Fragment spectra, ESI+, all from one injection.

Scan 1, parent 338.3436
strong (>30%): 81.0685 83.0844 95.0852 [C7H11+] 97.1002 [C7H13+] 100.0746 109.1012 [C8H13+] 111.0792 121.1020 [C9H13+] 125.0966 [C8H13O+] 128.1069 [C7H14NO+] 135.1163 [C10H15+] 149.1299 303.3065 338.3411 [C22H44NO+ (precursor)]
Composition C22H44NO+; not identified further. Class: Fatty Acyls. Estimated probability 1.00. tR 7.0 min.

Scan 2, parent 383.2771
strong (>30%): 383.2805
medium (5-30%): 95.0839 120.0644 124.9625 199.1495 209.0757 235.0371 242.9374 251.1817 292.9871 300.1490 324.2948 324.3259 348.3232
Tentative composition C22H39O5+. A better scan would help confirm this. tR 7.0 min.

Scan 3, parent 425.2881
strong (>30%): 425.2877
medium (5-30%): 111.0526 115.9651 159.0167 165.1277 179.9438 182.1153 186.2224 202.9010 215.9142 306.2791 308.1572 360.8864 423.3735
Tentative composition C22H42NaO6+. A better scan would help confirm this. Much of the strong signal is not assigned to this ion. tR 7.0 min.

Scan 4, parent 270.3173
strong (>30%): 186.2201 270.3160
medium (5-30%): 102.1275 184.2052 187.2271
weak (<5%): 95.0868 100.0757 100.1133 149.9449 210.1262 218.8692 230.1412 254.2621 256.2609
Composition C18H40N+; not identified further. A better scan would help confirm this. tR 7.0 min.

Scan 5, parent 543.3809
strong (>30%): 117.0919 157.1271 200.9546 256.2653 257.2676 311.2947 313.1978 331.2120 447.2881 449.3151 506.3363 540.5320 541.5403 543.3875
Small ions: 117.0919 C6H13O2+. Formula: undetermined. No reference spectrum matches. tR 7.0 min.

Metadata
Source: Bifidobacterium longum
MS platform: maXis
Study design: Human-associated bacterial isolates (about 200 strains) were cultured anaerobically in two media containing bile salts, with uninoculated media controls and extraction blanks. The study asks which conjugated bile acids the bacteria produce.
Sample: extract: methanol; time: 72 h anaerobic incubation; medium: fecal culture medium with bile salts; material: bacterial culture; method: polar C18 reverse phase, positive ESI, maXis Q-ToF; strain: Bifidobacterium longum subsp. longum 2_2B
Project: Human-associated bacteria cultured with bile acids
